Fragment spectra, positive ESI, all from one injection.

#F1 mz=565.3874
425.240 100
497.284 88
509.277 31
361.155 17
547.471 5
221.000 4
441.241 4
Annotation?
Ion formula probably C36H53O5+. This scan alone may not settle the call. Some main peaks are unassigned, so the spectrum may be mixed. Eluted at 896 s.

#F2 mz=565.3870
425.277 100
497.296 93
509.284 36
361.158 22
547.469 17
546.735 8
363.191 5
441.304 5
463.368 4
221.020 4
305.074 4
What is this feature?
Ion formula probably C36H53O5+. This scan alone may not settle the call. Some main peaks are unassigned, so the spectrum may be mixed. Eluted at 905 s.

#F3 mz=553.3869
277.106 100 C15H17O5+
125.107 52
225.075 40 C11H13O5+
223.096 33 C12H15O4+
497.229 29
95.085 28 C7H11+
331.189 25 C20H27O4+
281.137 24 C15H21O5+
349.199 22 C20H29O5+
109.101 20 C8H13+
293.136 19
275.128 19 C16H19O4+
135.116 17 C10H15+
123.116 16 C9H15+
535.370 14
149.132 14 C11H17+
343.189 14 C21H27O4+
163.147 13 C12H19+
121.101 13 C9H13+
97.100 12 C7H13+
267.267 11 C18H35O+
277.144 10
Which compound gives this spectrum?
Likely formula C35H52O5 ([M+H]+, ion C35H53O5+). Class: Prenol lipids. Eluted at 914 s.

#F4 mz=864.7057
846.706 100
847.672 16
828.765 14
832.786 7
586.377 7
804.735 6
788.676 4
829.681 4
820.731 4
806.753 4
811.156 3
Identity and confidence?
Ion formula probably C55H94NO6+. This scan alone may not settle the call. Eluted at 904 s.

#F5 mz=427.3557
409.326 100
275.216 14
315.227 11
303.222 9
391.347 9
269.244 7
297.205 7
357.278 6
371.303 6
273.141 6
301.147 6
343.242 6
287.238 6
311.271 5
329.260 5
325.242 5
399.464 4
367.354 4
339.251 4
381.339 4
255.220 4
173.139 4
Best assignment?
Composition C29H47O2+; not identified further. This scan alone may not settle the call. Some main peaks are unassigned, so the spectrum may be mixed. Eluted at 890 s.

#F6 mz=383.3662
383.366 100 C28H47+ precursor
147.116 24 C11H15+
161.132 23 C12H17+
135.116 17 C10H15+
109.101 13 C8H13+
175.148 12 C13H19+
149.132 10 C11H17+
95.085 9 C7H11+
215.179 9 C16H23+
243.210 9 C18H27+
203.179 8 C15H23+
273.257 8 C20H33+
189.163 8 C14H21+
257.226 8 C19H29+
123.116 7 C9H15+
163.148 6 C12H19+
121.101 6 C9H13+
301.288 6 C22H37+ (loss of C6H10)
229.194 6 C17H25+
201.163 5 C15H21+
247.242 5 C18H31+
97.101 5 C7H13+
Which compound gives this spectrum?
Composition C28H47+; not identified further. Class: Steroids and steroid derivatives. Eluted at 903 s.
Candidates, with the chance of each: 0.30 Campesterol, CC(C)C(C)CCC(C)C1CCC2C3CC=C4CC(O)CCC4(C)C3CCC12C as [M+H-H2O]+; 0.04 6alpha-hydroxycampestanol, CC(C)C(C)CCC(C)C1CCC2C3CC(O)C4CC(O)CCC4(C)C3CCC12C as [M+H-2H2O]+; 0.66 other

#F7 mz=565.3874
221.080 100 C12H13O4+
441.262 66 C27H37O5+
293.137 43 C16H21O5+
239.091 37 C12H15O5+
497.325 32 C31H45O5+ (loss of C5H8)
203.179 23 C15H23+
425.267 16 C27H37O4+
373.200 12 C22H29O5+
305.137 10 C17H21O5+
361.199 7 C21H29O5+
291.122 7 C16H19O5+
291.158 6 C17H23O4+
385.200 6 C23H29O5+
277.142 6 C16H21O4+
565.380 5
147.117 5 C11H15+
509.324 4 C32H45O5+ (loss of C4H8)
369.205 4 C23H29O4+
215.179 4 C16H23+
343.187 4
123.116 4
473.431 3
Identity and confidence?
Likely formula C36H52O5 ([M+H]+, ion C36H53O5+). Eluted at 896 s.
Candidates for C36H52O5 [M+H]+, with the chance of each: 0.14 CCC(C)C(=O)C12C(=O)C3=C(OC(C)(C)C4OC34)C(CC=C(C)C)(CC(CC=C(C)C)C1(C)CCC=C(C)C)C2=O (in silico); 0.86 other

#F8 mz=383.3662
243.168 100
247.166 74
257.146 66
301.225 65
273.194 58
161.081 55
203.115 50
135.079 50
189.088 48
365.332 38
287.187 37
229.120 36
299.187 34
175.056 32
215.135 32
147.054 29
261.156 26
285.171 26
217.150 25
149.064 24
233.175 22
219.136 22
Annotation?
Composition C28H47+; not identified further. This scan alone may not settle the call. Some main peaks are unassigned, so the spectrum may be mixed. Eluted at 904 s.

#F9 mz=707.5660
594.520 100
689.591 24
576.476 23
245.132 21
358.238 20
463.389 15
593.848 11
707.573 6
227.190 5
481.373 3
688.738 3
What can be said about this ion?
Candidate ion formulas, none certain: C38H80N2O7P+ (score 0.12, explains 56%). Eluted at 904 s.

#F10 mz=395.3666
395.364 100 C29H47+ precursor
159.116 17 C12H15+
145.101 15 C11H13+
147.117 14 C11H15+
133.101 9 C10H13+
95.085 8 C7H11+
109.101 8 C8H13+
173.132 8 C13H17+
161.132 7 C12H17+
123.116 6 C9H15+
97.101 6 C7H13+
255.210 6 C19H27+
241.195 5 C18H25+
135.116 5 C10H15+
149.132 4 C11H17+
213.163 4 C16H21+
107.085 4 C8H11+
297.257 4 C22H33+ (loss of C7H14)
111.116 4 C8H15+
201.163 4 C15H21+
199.148 4 C15H19+
187.148 4 C14H19+
Annotation?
Ion formula probably C29H47+. Class: Steroids and steroid derivatives. Eluted at 902 s.
Candidates, with the chance of each: 0.19 Ikshusterol, CCC(CCC(C)C1CCC2C3C(O)C=C4CC(O)CCC4(C)C3CCC12C)C(C)C as [M+H-2H2O]+; 0.04 Stigmast-4-ene-3,6-diol, CCC(CCC(C)C1CCC2C3CC(O)C4=CC(O)CCC4(C)C3CCC12C)C(C)C as [M+H-2H2O]+; 0.04 CCC(CCC(C)C1CCC2C3C=CC4=CC=CCC4(C)C3CCC12C)C(C)C as [M+H]+; 0.73 other

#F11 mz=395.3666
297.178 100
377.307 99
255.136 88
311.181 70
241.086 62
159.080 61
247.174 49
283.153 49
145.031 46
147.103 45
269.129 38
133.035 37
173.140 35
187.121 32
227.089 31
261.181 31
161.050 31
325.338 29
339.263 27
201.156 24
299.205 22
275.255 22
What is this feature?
Ion formula probably C29H47+. This scan alone may not settle the call. Some main peaks are unassigned, so the spectrum may be mixed. Eluted at 902 s.

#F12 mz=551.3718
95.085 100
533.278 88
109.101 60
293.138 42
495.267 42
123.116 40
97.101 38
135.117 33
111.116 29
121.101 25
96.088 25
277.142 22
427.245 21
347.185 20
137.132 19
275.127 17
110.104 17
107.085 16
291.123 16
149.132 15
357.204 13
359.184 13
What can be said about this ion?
Fragments with one fitting formula: 149.132 C11H17+, 137.132 C10H17+, 135.117 C10H15+, 123.116 C9H15+, 121.101 C9H13+, 111.116 C8H15+, 109.101 C8H13+, 107.085 C8H11+, 97.101 C7H13+, 95.085 C7H11+. Eluted at 900 s.

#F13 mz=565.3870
221.080 100 C12H13O4+
441.263 67 C27H37O5+
293.138 44 C16H21O5+
497.325 36 C31H45O5+ (loss of C5H8)
239.091 35 C12H15O5+
203.179 26 C15H23+
291.158 20 C17H23O4+
425.268 16 C27H37O4+
373.199 14 C22H29O5+
305.137 12 C17H21O5+
565.390 12 C36H53O5+ precursor
361.200 11 C21H29O5+
363.215 10 C21H31O5+
147.116 9 C11H15+
277.143 8 C16H21O4+
307.153 8 C17H23O5+
343.190 7 C21H27O4+
481.329 6 C31H45O4+ (loss of C5H8O)
357.205 6 C22H29O4+
423.252 6 C27H35O4+
109.101 6 C8H13+
275.127 6 C16H19O4+
What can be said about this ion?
Likely formula C36H52O5 ([M+H]+, ion C36H53O5+). Eluted at 905 s.
Candidates for C36H52O5 [M+H]+, with the chance of each: 0.14 CCC(C)C(=O)C12C(=O)C3=C(OC(C)(C)C4OC34)C(CC=C(C)C)(CC(CC=C(C)C)C1(C)CCC=C(C)C)C2=O (in silico); 0.86 other

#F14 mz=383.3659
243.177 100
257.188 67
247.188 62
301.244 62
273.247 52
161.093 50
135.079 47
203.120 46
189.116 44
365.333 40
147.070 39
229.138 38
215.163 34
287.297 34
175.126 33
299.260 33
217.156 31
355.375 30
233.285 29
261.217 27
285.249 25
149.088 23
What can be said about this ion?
Composition C28H47+; not identified further. This scan alone may not settle the call. Some main peaks are unassigned, so the spectrum may be mixed. Eluted at 894 s.

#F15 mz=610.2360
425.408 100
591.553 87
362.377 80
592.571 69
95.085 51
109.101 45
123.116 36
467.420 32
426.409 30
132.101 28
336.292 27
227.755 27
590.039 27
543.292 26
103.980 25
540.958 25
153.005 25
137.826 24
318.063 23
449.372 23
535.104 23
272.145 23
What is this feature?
Fragments with one fitting formula: 132.101 C6H14NO2+, 123.116 C9H15+, 109.101 C8H13+, 95.085 C7H11+. Eluted at 892 s.

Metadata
Source given for the study: soil microbial community
MS platform: LTQ Orbitrap Velos Pro
Sample metadata: method: LC-MS/MS positive mode, reversed-phase lipidomics; treatment: rewetting with water to 19% gravimetric water; material: arid grassland soil; time: 30 min after wet-up
Study: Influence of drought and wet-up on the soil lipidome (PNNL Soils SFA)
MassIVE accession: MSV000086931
